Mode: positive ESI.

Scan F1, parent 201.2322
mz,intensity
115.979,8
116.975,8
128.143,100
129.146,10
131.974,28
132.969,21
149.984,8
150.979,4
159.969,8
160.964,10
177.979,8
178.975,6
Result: Likely formula C12H28N2 ([M+H]+, ion C12H29N2+). It comes off at 6.7 min.
Candidates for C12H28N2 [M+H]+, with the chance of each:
- N,N,N',N'-tetraethylbutane-1,4-diamine, CCN(CC)CCCCN(CC)CC 0.10
- none of these 0.90
Peak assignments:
- 128.143: C8H18N+ (loss of C4H11N)

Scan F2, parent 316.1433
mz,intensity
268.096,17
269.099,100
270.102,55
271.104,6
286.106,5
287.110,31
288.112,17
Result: Precursor loses C2H4 to 288.112, C2H6O to 270.102. It comes off at 4.6 min.

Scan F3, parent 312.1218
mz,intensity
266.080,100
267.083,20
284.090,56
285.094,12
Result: Composition C18H18NO4+; not identified further. It comes off at 4.6 min.

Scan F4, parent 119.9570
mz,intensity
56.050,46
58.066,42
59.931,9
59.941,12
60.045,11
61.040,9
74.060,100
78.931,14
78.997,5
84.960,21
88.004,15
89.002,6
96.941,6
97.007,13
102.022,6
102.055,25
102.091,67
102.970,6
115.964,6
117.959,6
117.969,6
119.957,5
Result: Unassigned. It comes off at 0.2 min.

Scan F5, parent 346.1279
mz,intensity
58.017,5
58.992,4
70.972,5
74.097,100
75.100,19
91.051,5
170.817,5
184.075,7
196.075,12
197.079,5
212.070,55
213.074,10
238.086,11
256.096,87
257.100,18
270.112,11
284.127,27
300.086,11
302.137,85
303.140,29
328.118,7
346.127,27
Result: Best ion formula, uncertain: C18H20NO6+. It comes off at 2.5 min.
Peak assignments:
- 74.097: C4H12N+
- 184.075: C12H10NO+
- 196.075: C13H10NO+
- 212.070: C13H10NO2+
- 238.086: C15H12NO2+
- 256.096: C15H14NO3+ (loss of C3H6O3)
- 270.112: C16H16NO3+ (loss of C2H4O3)
- 284.127: C17H18NO3+ (loss of CH2O3)
- 300.086: C16H14NO5+ (loss of C2H6O)
- 328.118: C18H18NO5+ (loss of H2O)
- 346.127: C18H20NO6+ precursor

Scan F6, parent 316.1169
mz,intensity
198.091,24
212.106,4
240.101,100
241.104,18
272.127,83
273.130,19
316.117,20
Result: Best ion formula, uncertain: C17H18NO5+. It comes off at 2.3 min.
Peak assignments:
- 198.091: C13H12NO+
- 212.106: C14H14NO+
- 240.101: C15H14NO2+ (loss of C2H4O3)
- 272.127: C16H18NO3+ (loss of CO2)
- 316.117: C17H18NO5+ precursor

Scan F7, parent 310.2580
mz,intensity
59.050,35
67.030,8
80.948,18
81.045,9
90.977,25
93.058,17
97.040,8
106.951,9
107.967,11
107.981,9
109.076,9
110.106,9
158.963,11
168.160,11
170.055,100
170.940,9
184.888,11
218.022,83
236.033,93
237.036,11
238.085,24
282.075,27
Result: By mass alone: 109.076 C6H9N2+, 97.040 C4H5N2O+, 81.045 C4H5N2+. It comes off at 3.1 min.

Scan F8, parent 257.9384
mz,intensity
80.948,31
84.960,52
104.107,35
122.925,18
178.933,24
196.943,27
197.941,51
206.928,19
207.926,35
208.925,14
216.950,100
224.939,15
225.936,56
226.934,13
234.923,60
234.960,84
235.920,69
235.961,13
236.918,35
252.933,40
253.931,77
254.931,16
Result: Reads as inorganic or metal-containing ion. It comes off at 0.2 min.

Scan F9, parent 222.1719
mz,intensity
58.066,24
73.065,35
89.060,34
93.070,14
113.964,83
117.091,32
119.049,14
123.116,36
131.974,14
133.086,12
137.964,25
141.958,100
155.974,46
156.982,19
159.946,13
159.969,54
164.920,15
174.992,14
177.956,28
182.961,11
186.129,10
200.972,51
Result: By mass alone: 89.060 C4H9O2+. Possible markers: 89.060 (polyethylene glycol unit). It comes off at 2.2 min.

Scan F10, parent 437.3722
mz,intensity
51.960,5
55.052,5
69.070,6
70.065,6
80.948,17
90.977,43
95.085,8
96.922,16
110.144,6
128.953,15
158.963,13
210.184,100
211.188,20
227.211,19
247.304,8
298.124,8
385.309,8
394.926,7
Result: Best ion formula, uncertain: C26H49N2O3+. Some main peaks are unassigned, so the spectrum may be mixed. It comes off at 5.4 min.

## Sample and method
Acquired on: Q Exactive
Sample metadata: run type: pooled QC
Study: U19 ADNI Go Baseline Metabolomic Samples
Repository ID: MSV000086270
